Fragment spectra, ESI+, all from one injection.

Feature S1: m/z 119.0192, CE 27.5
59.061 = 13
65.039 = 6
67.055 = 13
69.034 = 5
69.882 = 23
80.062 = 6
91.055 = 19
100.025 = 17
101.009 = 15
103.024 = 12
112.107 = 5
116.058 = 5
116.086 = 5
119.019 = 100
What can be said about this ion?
Losses from the precursor: H2O to 101.009.

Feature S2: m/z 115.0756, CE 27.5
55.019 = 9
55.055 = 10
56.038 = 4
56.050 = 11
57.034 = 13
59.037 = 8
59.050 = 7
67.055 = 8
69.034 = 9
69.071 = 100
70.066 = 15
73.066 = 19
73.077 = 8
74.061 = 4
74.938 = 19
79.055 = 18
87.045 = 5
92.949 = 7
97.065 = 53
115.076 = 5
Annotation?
Losses from the precursor: H2O to 97.065, 2 H2O to 79.055, C2H2O to 73.066, CH2O2 to 69.071. Fragments with one fitting formula: 97.065 C6H9O+.

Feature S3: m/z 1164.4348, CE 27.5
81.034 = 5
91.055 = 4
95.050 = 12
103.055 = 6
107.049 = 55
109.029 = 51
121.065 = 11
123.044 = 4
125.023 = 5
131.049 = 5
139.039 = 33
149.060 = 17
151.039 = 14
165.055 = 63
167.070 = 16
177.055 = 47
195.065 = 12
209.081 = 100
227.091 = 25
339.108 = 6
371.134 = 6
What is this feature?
Fragments with one fitting formula: 151.039 C8H7O3+, 139.039 C7H7O3+, 121.065 C8H9O+, 109.029 C6H5O2+, 107.049 C7H7O+, 103.055 C8H7+, 95.050 C6H7O+, 81.034 C5H5O+.

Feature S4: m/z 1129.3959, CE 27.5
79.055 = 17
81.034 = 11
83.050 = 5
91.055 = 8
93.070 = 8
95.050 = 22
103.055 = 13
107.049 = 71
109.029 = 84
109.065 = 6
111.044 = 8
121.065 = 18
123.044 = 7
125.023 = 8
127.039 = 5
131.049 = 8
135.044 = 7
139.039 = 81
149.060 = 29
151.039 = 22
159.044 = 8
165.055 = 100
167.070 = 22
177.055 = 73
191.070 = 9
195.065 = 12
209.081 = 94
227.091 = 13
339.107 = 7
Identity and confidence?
Fragments with one fitting formula: 151.039 C8H7O3+, 139.039 C7H7O3+, 125.023 C6H5O3+, 123.044 C7H7O2+, 121.065 C8H9O+, 111.044 C6H7O2+, 109.065 C7H9O+, 109.029 C6H5O2+, 107.049 C7H7O+, 103.055 C8H7+, 95.050 C6H7O+, 93.070 C7H9+, 91.055 C7H7+, 81.034 C5H5O+, 79.055 C6H7+.

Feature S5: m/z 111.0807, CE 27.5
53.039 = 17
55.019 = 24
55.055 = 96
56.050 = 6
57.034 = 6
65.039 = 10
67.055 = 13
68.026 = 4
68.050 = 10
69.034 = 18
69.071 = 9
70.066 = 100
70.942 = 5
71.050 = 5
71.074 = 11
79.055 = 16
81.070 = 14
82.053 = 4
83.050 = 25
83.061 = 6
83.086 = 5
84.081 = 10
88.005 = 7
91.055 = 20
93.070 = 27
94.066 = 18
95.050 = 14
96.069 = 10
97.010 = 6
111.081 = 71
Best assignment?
Losses from the precursor: H2O to 93.070, C2H4 to 83.050, C3H6 to 69.034, C4H8 to 55.019. Fragments with one fitting formula: 95.050 C6H7O+, 93.070 C7H9+, 83.061 C4H7N2+, 83.050 C5H7O+, 81.070 C6H9+, 79.055 C6H7+.

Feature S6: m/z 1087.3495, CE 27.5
79.055 = 8 <C6H7+>
81.034 = 6 <C5H5O+>
91.055 = 4 <C7H7+>
93.070 = 4 <C7H9+>
95.050 = 62 <C6H7O+>
97.029 = 11 <C5H5O2+>
103.055 = 6 <C8H7+>
107.049 = 54 <C7H7O+>
109.029 = 36 <C6H5O2+>
121.065 = 12 <C8H9O+>
123.044 = 15 <C7H7O2+>
125.023 = 44 <C6H5O3+>
127.039 = 5 <C6H7O3+>
131.049 = 4 <C9H7O+>
135.044 = 5 <C8H7O2+>
149.060 = 21 <C9H9O2+>
151.039 = 100 <C8H7O3+>
153.055 = 9 <C8H9O3+>
159.044 = 4 <C10H7O2+>
177.055 = 38 <C10H9O3+>
195.065 = 85 <C10H11O4+>
213.076 = 18 <C10H13O5+>
321.097 = 5 <C16H17O7+>
339.107 = 17 <C16H19O8+>
357.118 = 24 <C16H21O9+>
Annotation?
[M+H]+ of C48H62O28; a weak lead is O=C(O)C1=COC(OC2OC(CO)C(O)C(O)C2O)C2C(COC(=O)C3=COC(OC4OC(CO)C(O)C(O)C4O)C4C(COC(=O)C5=COC(OC6OC(CO)C(O)C(O)C6O)C6C(CO)=CCC56)=CCC34)=CCC12 or something close to it. Estimated probability 0.50.
Possible structures for C48H62O28 [M+H]+ (probability): O=C(O)C1=COC(OC2OC(CO)C(O)C(O)C2O)C2C(COC(=O)C3=COC(OC4OC(CO)C(O)C(O)C4O)C4C(COC(=O)C5=COC(OC6OC(CO)C(O)C(O)C6O)C6C(CO)=CCC56)=CCC34)=CCC12: 0.22; none of these: 0.78

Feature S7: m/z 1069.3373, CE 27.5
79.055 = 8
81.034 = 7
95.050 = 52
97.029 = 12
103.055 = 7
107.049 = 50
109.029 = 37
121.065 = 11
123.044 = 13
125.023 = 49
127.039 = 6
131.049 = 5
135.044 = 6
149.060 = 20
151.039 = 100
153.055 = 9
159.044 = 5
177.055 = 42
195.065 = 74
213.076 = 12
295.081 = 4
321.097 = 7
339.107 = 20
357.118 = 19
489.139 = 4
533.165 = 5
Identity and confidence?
Fragments with one fitting formula: 153.055 C8H9O3+, 151.039 C8H7O3+, 127.039 C6H7O3+, 125.023 C6H5O3+, 123.044 C7H7O2+, 121.065 C8H9O+, 109.029 C6H5O2+, 107.049 C7H7O+, 103.055 C8H7+, 97.029 C5H5O2+, 95.050 C6H7O+, 81.034 C5H5O+, 79.055 C6H7+.

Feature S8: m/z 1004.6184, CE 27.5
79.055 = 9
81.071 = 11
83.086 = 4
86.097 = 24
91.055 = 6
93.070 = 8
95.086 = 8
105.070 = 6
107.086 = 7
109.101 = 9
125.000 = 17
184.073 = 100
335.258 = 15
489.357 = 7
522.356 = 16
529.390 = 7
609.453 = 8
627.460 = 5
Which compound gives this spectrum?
Fragments with one fitting formula: 109.101 C8H13+, 107.086 C8H11+, 105.070 C8H9+, 95.086 C7H11+, 93.070 C7H9+, 91.055 C7H7+, 86.097 C5H12N+, 81.071 C6H9+, 79.055 C6H7+.

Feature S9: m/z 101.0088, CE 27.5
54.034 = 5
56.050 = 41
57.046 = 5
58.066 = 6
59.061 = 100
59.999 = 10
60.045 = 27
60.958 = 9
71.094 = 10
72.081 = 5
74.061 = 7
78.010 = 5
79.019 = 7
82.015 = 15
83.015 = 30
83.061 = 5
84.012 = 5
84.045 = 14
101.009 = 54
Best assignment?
Unassigned.

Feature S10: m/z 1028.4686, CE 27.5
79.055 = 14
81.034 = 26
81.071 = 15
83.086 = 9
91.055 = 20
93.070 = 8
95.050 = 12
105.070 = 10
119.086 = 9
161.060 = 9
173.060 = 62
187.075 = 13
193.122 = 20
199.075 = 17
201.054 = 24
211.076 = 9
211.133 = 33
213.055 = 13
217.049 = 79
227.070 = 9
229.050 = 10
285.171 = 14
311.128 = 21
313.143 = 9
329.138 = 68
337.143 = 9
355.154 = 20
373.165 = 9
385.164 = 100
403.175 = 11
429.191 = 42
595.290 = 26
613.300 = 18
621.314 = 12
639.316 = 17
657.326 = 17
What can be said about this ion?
Fragments with one fitting formula: 119.086 C9H11+, 105.070 C8H9+, 95.050 C6H7O+, 93.070 C7H9+, 91.055 C7H7+, 83.086 C6H11+, 81.071 C6H9+, 81.034 C5H5O+, 79.055 C6H7+. Possible markers: 91.055 (benzyl or tropylium).

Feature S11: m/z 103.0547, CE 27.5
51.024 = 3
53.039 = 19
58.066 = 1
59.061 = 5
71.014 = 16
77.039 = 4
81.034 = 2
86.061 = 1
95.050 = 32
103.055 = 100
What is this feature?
No confident match or formula.

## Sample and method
Organism listed for the study: Lonicera japonica
Acquired on: Q Exactive
Project: Reference metabolome of Lonicera japonica, several tissues, redundant spectra removed
